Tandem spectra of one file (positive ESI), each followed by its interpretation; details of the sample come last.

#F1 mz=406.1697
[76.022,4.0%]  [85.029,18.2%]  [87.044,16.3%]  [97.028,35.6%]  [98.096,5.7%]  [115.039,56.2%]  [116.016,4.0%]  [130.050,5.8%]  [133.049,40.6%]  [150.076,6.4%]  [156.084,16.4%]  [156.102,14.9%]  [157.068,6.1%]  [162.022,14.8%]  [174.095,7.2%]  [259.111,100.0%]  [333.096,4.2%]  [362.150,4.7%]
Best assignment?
Fragments with one fitting formula: 156.102 C8H14NO2+, 130.050 C5H8NO3+, 115.039 C5H7O3+, 98.096 C6H12N+, 97.028 C5H5O2+, 87.044 C4H7O2+, 85.029 C4H5O2+. Ranked ion formulas (unconfirmed): C21H28NO5S+ (score 0.38, explains 92%). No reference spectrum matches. Observed at 1.7 min.

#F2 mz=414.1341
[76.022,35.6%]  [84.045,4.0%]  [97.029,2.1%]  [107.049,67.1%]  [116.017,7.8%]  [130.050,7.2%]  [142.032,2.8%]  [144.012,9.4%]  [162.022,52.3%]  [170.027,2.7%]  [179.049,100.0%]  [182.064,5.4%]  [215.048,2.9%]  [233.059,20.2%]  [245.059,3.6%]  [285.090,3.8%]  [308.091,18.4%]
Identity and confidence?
[M+H]+ of C17H23N3O7S; a weak lead is S-(4-Hydroxybenzyl)glutathione, NC(CCC(=O)NC(CSCc1ccc(O)cc1)C(=O)NCC(=O)O)C(=O)O or something close to it. Class: Carboxylic acids and derivatives. Estimated probability 0.65. Observed at 1.5 min.
Structure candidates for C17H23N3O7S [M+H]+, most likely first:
S-(4-Hydroxybenzyl)glutathione, NC(CCC(=O)NC(CSCc1ccc(O)cc1)C(=O)NCC(=O)O)C(=O)O, p=0.17
NC(CCC(=O)NC(CSCc1ccccc1O)C(=O)NCC(=O)O)C(=O)O, p=0.03
other, p=0.80
Assigned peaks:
m/z 308.091 C10H18N3O6S+
m/z 182.064 C9H12NOS+
m/z 162.022 C5H8NO3S+
m/z 144.012 C5H6NO2S+
m/z 130.050 C5H8NO3+
m/z 116.017 C4H6NOS+
m/z 107.049 C7H7O+
m/z 84.045 C4H6NO+
m/z 76.022 C2H6NS+

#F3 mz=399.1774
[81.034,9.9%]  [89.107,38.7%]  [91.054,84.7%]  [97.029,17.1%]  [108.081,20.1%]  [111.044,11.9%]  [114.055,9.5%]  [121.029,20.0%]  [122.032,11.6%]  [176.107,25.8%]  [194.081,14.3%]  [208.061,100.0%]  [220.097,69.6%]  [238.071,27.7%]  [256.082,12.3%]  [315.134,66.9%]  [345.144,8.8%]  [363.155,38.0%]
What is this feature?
Reads as metal adduct ion. Estimated probability 0.61. Observed at 1.4 min.

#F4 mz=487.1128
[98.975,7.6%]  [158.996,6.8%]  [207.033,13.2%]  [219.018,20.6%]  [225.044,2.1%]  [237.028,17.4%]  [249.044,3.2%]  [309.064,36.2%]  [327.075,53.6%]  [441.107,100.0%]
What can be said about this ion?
Reads as metal adduct ion. Estimated probability 0.55. Observed at 1.9 min.

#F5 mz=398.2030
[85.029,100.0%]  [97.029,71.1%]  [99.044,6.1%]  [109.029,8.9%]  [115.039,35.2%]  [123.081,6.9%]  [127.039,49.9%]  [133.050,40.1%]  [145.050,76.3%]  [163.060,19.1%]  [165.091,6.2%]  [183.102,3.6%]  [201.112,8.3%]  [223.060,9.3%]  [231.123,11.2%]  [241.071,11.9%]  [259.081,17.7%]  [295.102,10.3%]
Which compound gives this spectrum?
[M+NH4]+ of C16H28O10; a weak lead is C=C(C)CCOC1OC(COC2OCC(O)C(O)C2O)C(O)C(O)C1O or something close to it. Class: Fatty Acyls. Estimated probability 0.52. Observed at 1.8 min.
Structure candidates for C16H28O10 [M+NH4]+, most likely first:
C=C(C)CCOC1OC(COC2OCC(O)C(O)C2O)C(O)C(O)C1O, p=0.08
C=C(C)CCOC1OC(COC2OC(CO)C(O)C2O)C(O)C(O)C1O, p=0.05
CCC=CCOC1OC(COC2OCC(O)C(O)C2O)C(O)C(O)C1O, p=0.05
other, p=0.82
Assigned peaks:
m/z 295.102 C11H19O9+
m/z 231.123 C11H19O5+
m/z 201.112 C10H17O4+
m/z 165.091 C10H13O2+
m/z 163.060 C6H11O5+
m/z 145.050 C6H9O4+
m/z 133.050 C5H9O4+
m/z 127.039 C6H7O3+
m/z 123.081 C8H11O+
m/z 115.039 C5H7O3+
m/z 109.029 C6H5O2+
m/z 99.044 C5H7O2+
m/z 97.029 C5H5O2+
m/z 85.029 C4H5O2+

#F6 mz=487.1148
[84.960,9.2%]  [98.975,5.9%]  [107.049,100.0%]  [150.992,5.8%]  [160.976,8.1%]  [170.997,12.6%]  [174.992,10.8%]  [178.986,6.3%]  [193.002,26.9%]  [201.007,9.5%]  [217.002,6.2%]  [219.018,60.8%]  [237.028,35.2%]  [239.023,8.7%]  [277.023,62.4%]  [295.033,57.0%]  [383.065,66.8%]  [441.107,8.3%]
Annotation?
Fragments with one fitting formula: 107.049 C7H7O+. Ranked ion formulas (unconfirmed): C18H23N4O10S+ (score 0.13, explains 97%). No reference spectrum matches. Observed at 1.6 min.

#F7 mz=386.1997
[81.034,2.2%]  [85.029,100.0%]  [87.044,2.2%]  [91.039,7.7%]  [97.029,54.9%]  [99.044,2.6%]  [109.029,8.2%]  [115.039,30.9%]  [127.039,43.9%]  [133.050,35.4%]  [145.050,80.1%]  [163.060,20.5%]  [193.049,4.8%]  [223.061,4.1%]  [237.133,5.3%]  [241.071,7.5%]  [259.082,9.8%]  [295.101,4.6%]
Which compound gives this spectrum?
Ranked ion formulas (unconfirmed): C19H32NO5S+ (score 0.69, explains 87%). Top candidate: [M+H]+ of C19H31NO5S. Assuming C19H32NO5S+: main product ions: 223.061 C11H11O5+, 193.049 C10H9O4+, 163.060 C6H11O5+, 145.050 C6H9O4+, 133.050 C5H9O4+, 127.039 C6H7O3+, 115.039 C5H7O3+, 109.029 C6H5O2+, 97.029 C5H5O2+, 91.039 C3H7O3+, 85.029 C4H5O2+. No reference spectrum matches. Observed at 1.6 min.

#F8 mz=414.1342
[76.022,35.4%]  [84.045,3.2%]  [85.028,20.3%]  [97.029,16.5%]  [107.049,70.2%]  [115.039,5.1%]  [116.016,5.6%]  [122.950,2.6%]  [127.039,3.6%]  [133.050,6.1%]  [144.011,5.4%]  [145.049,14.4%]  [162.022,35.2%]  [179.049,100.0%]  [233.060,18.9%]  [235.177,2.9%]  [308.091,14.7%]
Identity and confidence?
[M+H]+ of C17H23N3O7S; a weak lead is S-(4-Hydroxybenzyl)glutathione, NC(CCC(=O)NC(CSCc1ccc(O)cc1)C(=O)NCC(=O)O)C(=O)O or something close to it. Estimated probability 0.63. Observed at 1.7 min.
Structure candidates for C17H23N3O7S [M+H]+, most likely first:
S-(4-Hydroxybenzyl)glutathione, NC(CCC(=O)NC(CSCc1ccc(O)cc1)C(=O)NCC(=O)O)C(=O)O, p=0.16
NC(CCC(=O)NC(CSCc1ccccc1O)C(=O)NCC(=O)O)C(=O)O, p=0.03
other, p=0.81
Assigned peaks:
m/z 308.091 C10H18N3O6S+
m/z 162.022 C5H8NO3S+
m/z 145.049 C6H9O4+
m/z 144.011 C5H6NO2S+
m/z 133.050 C5H9O4+
m/z 116.016 C4H6NOS+
m/z 115.039 C5H7O3+
m/z 107.049 C7H7O+
m/z 97.029 C5H5O2+
m/z 85.028 C4H5O2+
m/z 76.022 C2H6NS+

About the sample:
Species: Cucumis melo
Instrument: Q Exactive
Study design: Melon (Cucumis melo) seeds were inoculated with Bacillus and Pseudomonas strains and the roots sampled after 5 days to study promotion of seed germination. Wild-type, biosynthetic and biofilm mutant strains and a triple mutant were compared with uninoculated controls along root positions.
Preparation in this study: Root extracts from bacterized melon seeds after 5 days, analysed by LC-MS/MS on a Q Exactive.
Material: seed root
Setting: root position: mitad
Treatment: uninoculated control
Time: 5 days
Project: Bacterized roots 3
